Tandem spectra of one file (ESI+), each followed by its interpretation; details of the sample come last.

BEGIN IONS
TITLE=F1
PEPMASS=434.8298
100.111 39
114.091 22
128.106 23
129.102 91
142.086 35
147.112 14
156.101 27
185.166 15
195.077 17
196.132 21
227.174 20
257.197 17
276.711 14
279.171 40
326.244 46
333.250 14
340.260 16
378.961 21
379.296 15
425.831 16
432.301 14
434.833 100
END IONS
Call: By mass alone: 100.111 C6H14N+. Formula: undetermined. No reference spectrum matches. Retention time: 372 s.

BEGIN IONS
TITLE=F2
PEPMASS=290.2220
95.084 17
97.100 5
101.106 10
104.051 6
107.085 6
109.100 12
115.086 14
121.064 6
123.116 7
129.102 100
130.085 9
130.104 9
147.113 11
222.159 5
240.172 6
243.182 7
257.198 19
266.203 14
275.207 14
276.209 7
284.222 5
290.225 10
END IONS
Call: By mass alone: 115.086 C5H11N2O+, 101.106 C5H13N2+, 97.100 C7H13+. Tentative formulas, best first: C17H28N3O+ (score 0.15, explains 73%). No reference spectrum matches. Retention time: 371 s.

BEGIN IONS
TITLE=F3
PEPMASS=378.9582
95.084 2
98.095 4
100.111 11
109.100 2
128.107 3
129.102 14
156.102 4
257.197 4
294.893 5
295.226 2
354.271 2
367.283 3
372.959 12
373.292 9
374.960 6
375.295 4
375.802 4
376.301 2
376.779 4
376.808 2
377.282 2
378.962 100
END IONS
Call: By mass alone: 100.111 C6H14N+, 98.095 C6H12N+. Formula: undetermined. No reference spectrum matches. Retention time: 374 s.

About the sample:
Species: Photorhabdus or Xenorhabdus
Acquired on: impact
Preparation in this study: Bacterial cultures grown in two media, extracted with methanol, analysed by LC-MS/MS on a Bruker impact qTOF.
Material: bacterial culture extract
Extract: methanol
Method: Bruker impact qTOF LC-MS/MS
Dataset: PhotoXeno Thai screen
Tags: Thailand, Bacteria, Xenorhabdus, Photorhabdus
